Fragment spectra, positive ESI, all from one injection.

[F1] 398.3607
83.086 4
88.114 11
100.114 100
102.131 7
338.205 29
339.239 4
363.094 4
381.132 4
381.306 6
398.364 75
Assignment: Tentative composition C24H48NO3+. A better scan would help confirm this. tR 60 s.

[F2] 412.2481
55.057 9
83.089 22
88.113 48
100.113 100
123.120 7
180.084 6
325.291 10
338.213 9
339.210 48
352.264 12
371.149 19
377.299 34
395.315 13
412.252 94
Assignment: Small ions: 100.113 C6H14N+, 88.113 C5H14N+. tR 61 s.

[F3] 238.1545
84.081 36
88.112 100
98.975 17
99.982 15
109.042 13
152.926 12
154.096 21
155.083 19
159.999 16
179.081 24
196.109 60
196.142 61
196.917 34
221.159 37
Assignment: Precursor loses C3H6 to 196.109, C3H9N to 179.081. Small ions: 88.112 C5H14N+, 84.081 C5H10N+. Often a marker: 84.081 (lysine or pipecolate immonium); isomers are possible. tR 63 s.

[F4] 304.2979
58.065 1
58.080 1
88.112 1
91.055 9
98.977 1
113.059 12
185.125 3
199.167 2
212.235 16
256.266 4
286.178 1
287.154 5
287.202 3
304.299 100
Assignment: Ion formula C21H38N+; adduct and structure open. A better scan would help confirm this. tR 65 s.

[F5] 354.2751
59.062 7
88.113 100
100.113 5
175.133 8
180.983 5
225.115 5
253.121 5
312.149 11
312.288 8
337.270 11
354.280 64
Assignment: Small ions: 100.113 C6H14N+, 88.113 C5H14N+, 59.062 C2H7N2+. tR 65 s.

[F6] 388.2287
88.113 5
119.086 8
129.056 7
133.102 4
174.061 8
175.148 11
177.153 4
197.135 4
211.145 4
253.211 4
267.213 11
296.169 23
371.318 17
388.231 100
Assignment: Small ions: 133.102 C10H13+, 119.086 C9H11+, 88.113 C5H14N+. tR 66 s.

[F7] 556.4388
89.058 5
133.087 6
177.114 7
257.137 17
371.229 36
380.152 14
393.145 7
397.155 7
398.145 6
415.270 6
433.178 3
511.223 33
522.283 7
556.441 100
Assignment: Tentative composition C28H62NO9+. A better scan would help confirm this. tR 66 s.

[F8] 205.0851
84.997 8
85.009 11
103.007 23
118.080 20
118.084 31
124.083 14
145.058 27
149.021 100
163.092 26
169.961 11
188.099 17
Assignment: Ion formula C12H13O3+; adduct and structure open. A better scan would help confirm this. Much of the strong signal is not assigned to this ion. tR 67 s.

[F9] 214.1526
85.041 7 C3H5N2O+
89.114 4
113.034 24 C4H5N2O2+
127.086 24 C6H11N2O+
130.049 4
130.092 8
155.080 26
172.987 7
197.129 81 C10H17N2O2+
214.155 100 precursor
Assignment: Tentative composition C10H20N3O2+. Confidence 0.74. tR 67 s.

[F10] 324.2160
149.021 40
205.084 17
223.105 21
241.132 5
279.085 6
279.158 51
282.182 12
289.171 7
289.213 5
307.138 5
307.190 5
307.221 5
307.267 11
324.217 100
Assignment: Tentative composition C18H30NO4+. tR 67 s.

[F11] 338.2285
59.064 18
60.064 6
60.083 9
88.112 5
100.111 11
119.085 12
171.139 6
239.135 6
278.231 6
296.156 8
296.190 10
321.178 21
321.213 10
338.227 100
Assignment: Small ions: 171.139 C10H19O2+, 88.112 C5H14N+. tR 68 s.

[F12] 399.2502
57.072 2
85.029 4 C4H5O2+
100.110 3
101.096 2 C6H13O+
101.117 2
102.129 2
143.010 3 C2H8O5P+
199.073 14 C6H16O5P+
212.238 2
256.965 9
299.161 30 C12H28O6P+
338.966 20
340.248 2
399.250 100 precursor
Assignment: Likely Tri(butoxyethyl)phosphate, CCCCOCCOP(=O)(OCCOCCCC)OCCOCCCC or a close isomer (C18H39O7P, [M+H]+). Confidence 0.72. tR 68 s.
Structure candidates for C18H39O7P [M+H]+, most likely first: Tri(butoxyethyl)phosphate, CCCCOCCOP(=O)(OCCOCCCC)OCCOCCCC (0.44); none of these (0.56)

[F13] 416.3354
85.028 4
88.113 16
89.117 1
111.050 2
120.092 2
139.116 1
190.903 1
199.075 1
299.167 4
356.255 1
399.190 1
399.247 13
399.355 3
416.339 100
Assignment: Small ions: 88.113 C5H14N+, 85.028 C4H5O2+. tR 68 s.

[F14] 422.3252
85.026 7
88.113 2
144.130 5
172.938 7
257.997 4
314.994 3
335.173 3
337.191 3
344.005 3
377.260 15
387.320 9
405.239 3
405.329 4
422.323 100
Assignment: Small ions: 88.113 C5H14N+. tR 68 s.

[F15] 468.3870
89.060 7
133.083 4
133.096 3
177.111 7
184.073 2
283.174 47 C12H27O7+
433.316 8
451.361 22 C24H51O7+
468.393 100 precursor
Assignment: [M+NH4]+ of C24H50O7; a weak lead is Hexaethylene glycol monododecyl ether, CCCCCCCCCCCCOCCOCCOCCOCCOCCOCCO or something close to it. Confidence 0.51. tR 69 s.
Structure candidates for C24H50O7 [M+NH4]+, most likely first: Hexaethylene glycol monododecyl ether, CCCCCCCCCCCCOCCOCCOCCOCCOCCOCCO (0.27); CCCCCCCCCCC(C)OCCOCCOCCOCCOCCOCCO (in silico) (0.04); CCCCCCCC(CCCC)OCCOCCOCCOCCOCCOCCO (0.03); none of these (0.66)

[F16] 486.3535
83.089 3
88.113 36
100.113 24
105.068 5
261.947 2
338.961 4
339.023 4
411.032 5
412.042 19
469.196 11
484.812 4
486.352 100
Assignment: Small ions: 100.113 C6H14N+, 88.113 C5H14N+. tR 69 s.

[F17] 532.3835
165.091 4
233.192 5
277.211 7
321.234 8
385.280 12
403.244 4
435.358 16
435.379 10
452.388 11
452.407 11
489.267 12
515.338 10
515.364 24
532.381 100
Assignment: Ion formula C28H54NO8+; adduct and structure open. A better scan would help confirm this. tR 70 s.

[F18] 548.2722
120.963 2
164.010 3
195.008 2
273.172 2
385.270 8
407.254 10
413.124 1
425.265 3
487.220 3 C25H37NaO6P+
505.234 30 C25H39NaO7P+
531.187 2
548.274 100 precursor
Assignment: A weak lead: LPE 22:6, C27H44NO7P, [M+Na]+. Confidence 0.66. tR 70 s.

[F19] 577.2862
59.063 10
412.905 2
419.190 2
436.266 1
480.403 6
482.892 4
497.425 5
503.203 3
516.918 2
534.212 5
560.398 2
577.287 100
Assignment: Tentative composition C29H47NaO8P+. This ion alone may not settle the call. tR 71 s.

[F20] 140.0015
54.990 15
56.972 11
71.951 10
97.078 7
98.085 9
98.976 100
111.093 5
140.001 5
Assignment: Likely inorganic or metal-containing ion. Confidence 0.80. tR 72 s.

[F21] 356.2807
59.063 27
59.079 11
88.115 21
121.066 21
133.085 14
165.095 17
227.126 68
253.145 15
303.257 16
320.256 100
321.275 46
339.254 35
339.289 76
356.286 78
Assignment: Precursor loses NH3 to 339.254. Small ions: 121.066 C8H9O+. tR 72 s.

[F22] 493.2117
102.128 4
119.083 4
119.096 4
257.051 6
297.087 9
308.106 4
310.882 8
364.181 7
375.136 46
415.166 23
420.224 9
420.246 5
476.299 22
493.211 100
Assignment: Precursor loses C6H6 to 415.166. Small ions: 102.128 C6H16N+. tR 73 s.

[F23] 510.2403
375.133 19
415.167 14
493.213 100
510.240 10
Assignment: Precursor loses NH3 to 493.213. Ranked ion formulas (unconfirmed): C28H36N3O4S+ (95% of fragment height); C31H32N3O4+ (89% of fragment height). tR 73 s.

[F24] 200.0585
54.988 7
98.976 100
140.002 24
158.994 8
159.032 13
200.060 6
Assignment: Reads as calcium adduct ion (CaC7H14NO3+). Confidence 0.58. tR 75 s.

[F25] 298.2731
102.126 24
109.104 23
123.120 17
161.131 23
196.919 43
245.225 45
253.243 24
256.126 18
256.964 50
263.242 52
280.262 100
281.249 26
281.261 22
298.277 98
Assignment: Ion formula C18H36NO2+; adduct and structure open. tR 75 s.

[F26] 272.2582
87.046 10
88.113 5 C5H14N+
212.236 49 C14H30N+
213.091 2
219.215 4
230.246 5 C14H32NO+
237.189 3
237.224 4
254.215 3
255.232 12 C16H31O2+
272.259 100 precursor
Assignment: Tentative composition C16H34NO2+. A better scan would help confirm this. Confidence 0.87. tR 77 s.
Structure candidates for C16H30O2 [M+NH4]+, most likely first: 5-hexadecanolide, CCCCCCCCCCCC1CCCC(=O)O1 (0.06); 5-Dodecyldihydro-2(3H)-furanone, CCCCCCCCCCCCC1CCC(=O)O1 (0.04); none of these (0.90)

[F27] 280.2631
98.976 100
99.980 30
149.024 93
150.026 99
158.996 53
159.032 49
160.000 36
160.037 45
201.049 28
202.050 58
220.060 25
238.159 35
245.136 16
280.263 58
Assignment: Tentative composition C18H34NO+. A better scan would help confirm this. Much of the strong signal is not assigned to this ion. tR 78 s.

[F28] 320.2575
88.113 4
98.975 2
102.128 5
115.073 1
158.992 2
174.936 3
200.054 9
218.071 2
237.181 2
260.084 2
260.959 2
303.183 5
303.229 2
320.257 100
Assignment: Tentative composition C20H34NO2+. tR 78 s.

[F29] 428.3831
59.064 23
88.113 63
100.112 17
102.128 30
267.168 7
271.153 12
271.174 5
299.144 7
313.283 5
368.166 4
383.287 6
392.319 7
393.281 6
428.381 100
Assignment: Small ions: 102.128 C6H16N+, 100.112 C6H14N+, 88.113 C5H14N+. tR 78 s.

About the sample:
Run type: pooled QC
Dataset: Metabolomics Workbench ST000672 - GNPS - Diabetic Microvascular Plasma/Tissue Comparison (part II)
